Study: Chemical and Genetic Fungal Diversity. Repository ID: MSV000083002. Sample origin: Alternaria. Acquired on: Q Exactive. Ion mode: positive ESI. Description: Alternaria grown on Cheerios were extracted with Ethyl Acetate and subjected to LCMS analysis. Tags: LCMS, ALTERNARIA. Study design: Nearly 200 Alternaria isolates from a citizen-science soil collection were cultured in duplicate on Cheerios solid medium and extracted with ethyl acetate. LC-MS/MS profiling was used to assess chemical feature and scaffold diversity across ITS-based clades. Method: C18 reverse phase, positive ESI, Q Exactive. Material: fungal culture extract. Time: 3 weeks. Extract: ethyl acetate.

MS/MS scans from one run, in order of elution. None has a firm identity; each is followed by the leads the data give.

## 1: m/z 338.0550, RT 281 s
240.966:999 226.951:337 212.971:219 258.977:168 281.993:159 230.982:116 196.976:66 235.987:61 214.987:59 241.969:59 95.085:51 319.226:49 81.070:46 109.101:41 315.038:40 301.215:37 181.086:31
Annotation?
Reads as inorganic or metal-containing ion. Confidence 0.80.

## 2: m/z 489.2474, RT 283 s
392.065:999 489.249:747[C27H37O8+ (precursor)] 448.128:689 277.106:587[C15H17O5+] 219.101:472[C13H15O3+] 457.221:341[C26H33O7+] 205.086:225[C12H13O3+] 439.210:212[C26H31O6+] 233.080:206[C13H13O4+] 336.003:187 203.106:175[C13H15O2+] 215.070:150[C13H11O3+] 187.075:144[C12H11O2+] 174.064:142 247.095:139[C14H15O4+] 393.068:138 259.096:138[C15H15O4+] 411.216:133[C25H31O5+] 449.132:133 413.194:130[C24H29O6+] 190.099:127[C12H14O2+•] 127.109:119 159.077:112 203.070:102[C12H11O3+] 121.098:97 175.072:96 95.083:92 345.016:91 107.083:90 163.109:85 275.089:81 145.062:79 125.093:77 278.109:74 93.067:70 71.047:67
Best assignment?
Ion formula probably C27H37O8+. Another ion of the same compound would help confirm this. Confidence 0.50.

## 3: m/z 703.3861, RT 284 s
363.188:999 292.151:116[C14H23NNaO4+] 364.191:102
Which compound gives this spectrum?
Ion formula probably C34H56N4NaO10+. Another ion of the same compound would help confirm this. Confidence 0.53.

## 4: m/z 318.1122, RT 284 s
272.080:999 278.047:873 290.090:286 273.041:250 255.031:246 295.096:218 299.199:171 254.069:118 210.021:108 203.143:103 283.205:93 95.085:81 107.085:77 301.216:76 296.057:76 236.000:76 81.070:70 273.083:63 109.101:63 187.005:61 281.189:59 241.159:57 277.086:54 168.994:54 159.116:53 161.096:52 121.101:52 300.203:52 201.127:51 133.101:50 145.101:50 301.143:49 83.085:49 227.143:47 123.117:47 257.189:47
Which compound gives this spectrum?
By mass alone: 133.101 C10H13+, 109.101 C8H13+, 107.085 C8H11+, 95.085 C7H11+, 81.070 C6H9+.

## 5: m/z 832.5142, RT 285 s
86.096:999[C5H12N+] 227.175:638[C12H23N2O2+] 199.180:439[C11H23N2O+] 136.075:402[C8H10NO+] 298.212:355[C15H28N3O3+] 185.128:332[C9H17N2O2+] 128.070:318[C6H10NO2+] 253.190:158[C14H25N2O2+] 249.159:133[C14H21N2O2+] 411.295:131 277.154:125[C15H21N2O3+] 340.258:118[C18H34N3O3+] 687.441:116[C36H59N6O7+] 157.133:111[C8H17N2O+] 348.191:95[C18H26N3O4+] 383.301:88[C20H39N4O3+] 366.274:76[C20H36N3O3+] 267.243:73[C16H31N2O+] 832.516:72[C42H70N7O10+ (precursor)] 363.188:72 461.275:71 295.237:70[C17H31N2O2+] 225.196:65[C13H25N2O+] 574.358:63 524.380:55 433.280:46 416.254:45 345.216:45[C20H29N2O3+] 228.178:44 659.446:43 317.221:43[C19H29N2O2+] 154.159:41[C10H20N+] 390.237:40[C21H32N3O4+] 303.169:39 291.133:37 204.138:36
Which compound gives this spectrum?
Ion formula probably C42H70N7O10+. Confidence 0.56.

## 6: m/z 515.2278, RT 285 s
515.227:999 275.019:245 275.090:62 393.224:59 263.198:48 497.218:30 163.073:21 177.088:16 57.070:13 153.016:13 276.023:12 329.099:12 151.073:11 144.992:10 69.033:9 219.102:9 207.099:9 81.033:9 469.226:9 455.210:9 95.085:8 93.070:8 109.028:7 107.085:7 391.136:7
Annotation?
Candidate ion formulas, none certain: C23H40NaO9S+ (93% of fragment height). Mass differences fit H2O to 497.218. By mass alone: 57.070 C4H9+.

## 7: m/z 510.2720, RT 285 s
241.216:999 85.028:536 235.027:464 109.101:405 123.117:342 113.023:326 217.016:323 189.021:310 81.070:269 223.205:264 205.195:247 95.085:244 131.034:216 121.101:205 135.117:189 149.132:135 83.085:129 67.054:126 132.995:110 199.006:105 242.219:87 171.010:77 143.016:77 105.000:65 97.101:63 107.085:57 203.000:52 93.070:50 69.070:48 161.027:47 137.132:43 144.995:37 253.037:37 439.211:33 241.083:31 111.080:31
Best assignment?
Candidate ion formulas, none certain: C23H44NO9S+ (100% of fragment height). By mass alone: 149.132 C11H17+, 135.117 C10H15+, 131.034 C5H7O4+, 123.117 C9H15+, 113.023 C5H5O3+, 109.101 C8H13+, 107.085 C8H11+, 97.101 C7H13+, 95.085 C7H11+, 85.028 C4H5O2+, 83.085 C6H11+, 81.070 C6H9+, 67.054 C5H7+.

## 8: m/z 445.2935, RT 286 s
409.272:999[C27H37O3+] 445.294:798[C27H41O5+ (precursor)] 427.283:529[C27H39O4+] 285.184:218[C19H25O2+] 313.215:216[C21H29O2+] 275.127:176[C16H19O4+] 391.262:175[C27H35O2+] 410.276:172 390.070:158 95.084:116 267.174:116[C19H23O+] 85.063:114 428.286:104 121.063:88 341.210:85[C22H29O3+] 145.099:84 123.078:84 97.063:81 107.084:80 303.194:80[C19H27O3+] 179.106:77[C11H15O2+] 113.058:77 133.099:74 109.063:73 121.099:69 295.204:68[C21H27O+] 81.068:68 185.132:68[C14H17+] 287.200:66[C19H27O2+] 93.068:66 119.083:65 159.117:63[C12H15+] 161.096:62[C11H13O+] 269.190:62[C19H25O+] 171.116:60[C13H15+] 426.269:60
What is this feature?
Ion C27H41O5+, likely [M+H]+ of C27H40O5; structure open. Confidence 0.88.
